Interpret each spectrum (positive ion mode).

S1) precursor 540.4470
327.203 23% C14H31O8+, 419.010 5%, 523.426 7% C28H59O8+ loss of NH3, 540.448 100% C28H62NO8+ (precursor)
-> Likely formula C28H58O8 ([M+NH4]+, ion C28H62NO8+). (p = 0.82). Observed at 1686 s.
Possible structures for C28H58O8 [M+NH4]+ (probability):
CCCCCCCCCCCCCCOCCOCCOCCOCCOCCOCCOCCO 47%
not listed 53%

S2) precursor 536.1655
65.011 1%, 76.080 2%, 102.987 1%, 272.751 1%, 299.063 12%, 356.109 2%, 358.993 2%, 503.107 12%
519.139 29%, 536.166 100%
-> Likely siloxane background ion. A better scan would help confirm this. (p = 0.93). Observed at 1669 s.

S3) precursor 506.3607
390.373 3%, 408.384 28% C26H50NO2+ loss of H3PO4, 488.350 100% C26H51NO5P+ loss of H2O, 506.361 11% C26H53NO6P+ (precursor)
-> Likely formula C26H52NO6P ([M+H]+, ion C26H53NO6P+). (p = 0.84). Observed at 1666 s.

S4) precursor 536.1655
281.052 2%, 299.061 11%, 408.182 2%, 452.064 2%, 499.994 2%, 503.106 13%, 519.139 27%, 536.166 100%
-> Likely siloxane background ion. A better scan would help confirm this. (p = 0.93). Observed at 1690 s.

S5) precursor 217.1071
80.948 36%, 89.060 9% C4H9O2+, 90.977 9%, 101.060 3%, 111.044 25% C6H7O2+, 124.994 2%, 129.055 10% C6H9O3+ loss of C4H8O2, 155.070 40% C8H11O3+ loss of C2H6O2
173.081 82% C8H13O4+ loss of C2H4O, 181.921 2%, 199.096 13% C10H15O4+ loss of H2O, 217.107 100% C10H17O5+ (precursor)
-> Likely formula C10H16O5 ([M+H]+, ion C10H17O5+). (p = 0.78). Observed at 1696 s.
Possible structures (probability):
Lactone G (AA-DEG), O=C1CCCCC(=O)OCCOCCO1 as [M+H]+ 29%
bis(2-hydroxyethyl) hexanedioate, O=C(CCCCC(=O)OCCO)OCCO as [M+H-H2O]+ 5%
not listed 66%

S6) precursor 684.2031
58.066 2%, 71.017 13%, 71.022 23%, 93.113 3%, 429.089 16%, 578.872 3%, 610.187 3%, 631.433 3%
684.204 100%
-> Likely siloxane background ion. A better scan would help confirm this. (p = 0.93). Observed at 1676 s.

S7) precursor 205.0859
57.071 9% C4H9+ (piece *CCCC), 71.991 25%, 87.045 100% C4H7O2+, 149.023 59% C8H5O3+ (piece *C(=O)c1ccccc1C(=O)O)
-> Likely Monobutyl phthalate, CCCCOC(=O)c1ccccc1C(=O)O (C12H14O4, [M+H-H2O]+). (p = 0.80). Observed at 1666 s.
Possible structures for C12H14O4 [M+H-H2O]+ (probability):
Monobutyl phthalate, CCCCOC(=O)c1ccccc1C(=O)O 80%
not listed 20%

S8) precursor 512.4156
62.002 3%, 62.921 3%, 101.930 2%, 327.202 16% C14H31O8+, 345.270 3%, 403.386 3%, 435.317 3%, 495.391 12% C26H55O8+ loss of NH3
512.416 100% C26H58NO8+ (precursor)
-> Ion formula probably C26H58NO8+. A better scan would help confirm this. (p = 0.77). Observed at 1671 s.
Possible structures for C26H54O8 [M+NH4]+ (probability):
Dodecylheptaglycol, CCCCCCCCCCCCOCCOCCOCCOCCOCCOCCOCCO 11%
CCCCCCCCCCC(C)OCCOCCOCCOCCOCCOCCOCCO (in silico) 3%
not listed 86%

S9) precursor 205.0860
57.071 11% C4H9+ (piece *CCCC), 70.984 23%, 70.988 64%, 82.030 5%, 87.045 100% C4H7O2+, 130.074 5%, 149.023 79% C8H5O3+ (piece *C(=O)c1ccccc1C(=O)O)
-> Likely Monobutyl phthalate, CCCCOC(=O)c1ccccc1C(=O)O (C12H14O4, [M+H-H2O]+). (p = 0.77). Observed at 1690 s.
Possible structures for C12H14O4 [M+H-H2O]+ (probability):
Monobutyl phthalate, CCCCOC(=O)c1ccccc1C(=O)O 77%
not listed 23%

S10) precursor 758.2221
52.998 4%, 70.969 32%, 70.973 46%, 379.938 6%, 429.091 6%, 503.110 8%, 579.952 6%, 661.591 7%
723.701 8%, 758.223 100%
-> Likely siloxane background ion. A better scan would help confirm this. (p = 0.93). Observed at 1668 s.

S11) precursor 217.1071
80.949 31%, 89.060 10% C4H9O2+, 90.977 13%, 101.060 3% C5H9O2+, 111.044 21% C6H7O2+, 129.055 10% C6H9O3+ loss of C4H8O2, 155.070 36% C8H11O3+ loss of C2H6O2, 167.149 1%
173.081 72% C8H13O4+ loss of C2H4O, 199.097 10% C10H15O4+ loss of H2O, 217.107 100% C10H17O5+ (precursor)
-> Likely formula C10H16O5 ([M+H]+, ion C10H17O5+). (p = 0.78). Observed at 1684 s.
Possible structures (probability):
Lactone G (AA-DEG), O=C1CCCCC(=O)OCCOCCO1 as [M+H]+ 29%
bis(2-hydroxyethyl) hexanedioate, O=C(CCCCC(=O)OCCO)OCCO as [M+H-H2O]+ 5%
not listed 66%

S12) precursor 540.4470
327.203 25% C14H31O8+, 401.467 5%, 540.449 100% C28H62NO8+ (precursor)
-> [M+NH4]+ of C28H58O8; a weak lead is CCCCCCCCCCCCCCOCCOCCOCCOCCOCCOCCOCCO or something close to it. A better scan would help confirm this. (p = 0.56). Observed at 1664 s.
Possible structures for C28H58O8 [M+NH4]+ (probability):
CCCCCCCCCCCCCCOCCOCCOCCOCCOCCOCCOCCO 56%
not listed 44%

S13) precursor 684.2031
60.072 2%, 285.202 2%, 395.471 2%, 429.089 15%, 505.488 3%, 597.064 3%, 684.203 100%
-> Likely siloxane background ion. A better scan would help confirm this. (p = 0.93). Observed at 1665 s.

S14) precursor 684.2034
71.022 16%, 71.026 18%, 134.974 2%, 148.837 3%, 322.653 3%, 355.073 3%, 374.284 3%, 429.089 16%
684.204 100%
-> Likely siloxane background ion. A better scan would help confirm this. (p = 0.93). Observed at 1687 s.

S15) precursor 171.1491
58.036 5%, 69.071 11% C5H9+, 72.045 14% C3H6NO+ loss of C6H13N, 72.082 6% C4H10N+ loss of C5H9NO, 89.072 41% C3H9N2O+ loss of C6H10, 97.990 6%, 100.113 7% C6H14N+ loss of C3H5NO, 111.081 6% C7H11O+ loss of C2H8N2
113.108 46% C6H13N2+ loss of C3H6O, 121.058 6%, 128.108 11% C7H14NO+ loss of C2H5N, 153.091 12%, 153.128 8%, 153.139 7% C9H17N2+ loss of H2O, 154.134 16%, 171.150 100% C9H19N2O+ (precursor)
-> Likely formula C9H18N2O ([M+H]+, ion C9H19N2O+). (p = 0.83). Observed at 1667 s.

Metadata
Organism or sample type: Mus musculus
Mass spectrometer: Q Exactive
Preparation in this study: Mouse whole brain chloroform lipid extract diluted 3x; reverse phase LC, Q Exactive, positive electrospray, MS/MS with inclusion list at several collision energies.
Run details: material: whole brain; genotype: wild type; extract: chloroform lipid extract, 3x diluted
Study: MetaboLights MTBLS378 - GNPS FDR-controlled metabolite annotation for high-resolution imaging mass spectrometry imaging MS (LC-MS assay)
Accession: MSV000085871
